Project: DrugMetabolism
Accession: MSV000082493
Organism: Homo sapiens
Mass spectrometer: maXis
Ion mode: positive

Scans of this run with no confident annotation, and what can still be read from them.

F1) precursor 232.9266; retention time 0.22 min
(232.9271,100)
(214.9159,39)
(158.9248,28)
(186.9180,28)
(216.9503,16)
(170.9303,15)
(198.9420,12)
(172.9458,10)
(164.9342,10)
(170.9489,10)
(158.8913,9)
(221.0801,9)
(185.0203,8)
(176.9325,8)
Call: Reads as inorganic or metal-containing ion. A better scan would help confirm this.

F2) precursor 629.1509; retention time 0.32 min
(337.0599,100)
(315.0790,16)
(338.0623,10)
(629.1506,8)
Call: Candidate ion formulas, none certain: C30H29O15+ (95% of fragment height). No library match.

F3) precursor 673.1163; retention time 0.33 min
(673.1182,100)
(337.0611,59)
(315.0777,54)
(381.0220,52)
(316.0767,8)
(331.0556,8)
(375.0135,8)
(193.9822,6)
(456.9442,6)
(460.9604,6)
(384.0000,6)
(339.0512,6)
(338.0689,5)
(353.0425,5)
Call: The ion at 337.0611 would be the monomer if this is a proton-bound dimer. Candidate ion formulas, none certain: C27H30O18P+ (93% of fragment height). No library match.

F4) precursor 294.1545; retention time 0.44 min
(160.0594,100) <C6H10NO4+>
(132.0641,23) <C5H10NO3+>
(161.0623,8)
(276.1425,8) <C12H22NO6+ (H2O lost)>
(247.0899,4)
(88.0404,2)
Call: Likely formula C12H23NO7 ([M+H]+, ion C12H24NO7+). Likely class: Carboxylic acids and derivatives.

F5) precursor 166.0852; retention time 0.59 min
(120.0798,100) <C8H10N+ (CH2O2 lost)>
(166.0858,56) <precursor>
(84.9593,15)
(150.0621,6)
(95.0461,4)
(125.9856,4)
(107.0488,3)
Call: The ion is C9H12NO2+.
Structure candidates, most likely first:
- Cinnamic acid, O=C(O)C=Cc1ccccc1 as [M+NH4]+ 0.30
- Phenylalanine, NC(Cc1ccccc1)C(=O)O as [M+H]+ 0.08
- something else 0.62

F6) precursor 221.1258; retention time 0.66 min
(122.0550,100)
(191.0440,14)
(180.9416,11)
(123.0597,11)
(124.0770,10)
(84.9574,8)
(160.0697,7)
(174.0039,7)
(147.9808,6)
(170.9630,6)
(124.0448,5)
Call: The ion is C10H18N2NaO2+. A better scan would help confirm this. Some main peaks are unassigned, so the spectrum may be mixed.

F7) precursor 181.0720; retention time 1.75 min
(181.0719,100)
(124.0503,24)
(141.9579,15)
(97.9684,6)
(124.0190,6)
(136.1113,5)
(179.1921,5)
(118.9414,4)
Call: [M+H]+ of C7H8N4O2, probably Theophylline, Cn1c(=O)c2[nH]cnc2n(C)c1=O.

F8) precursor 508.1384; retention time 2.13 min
(198.0557,100)
(151.0968,36) <C6H15O4+>
(508.1392,29) <precursor>
(168.1001,22) <C9H14NO2+>
(180.0489,21)
(199.0600,17)
(152.0979,14)
(410.4868,10)
(392.3840,9)
(443.5026,9)
(301.0103,8)
(200.0601,8)
(412.8922,8)
(506.1976,8)
Call: Tentative composition C22H26N3O9S+.
Structure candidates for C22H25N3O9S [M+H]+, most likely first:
- COc1c(C)cnc(CS(=O)c2nc3ccc(OC4OC(C(=O)O)C(O)C(O)C4O)cc3[nH]2)c1C (in silico) 0.14
- something else 0.86
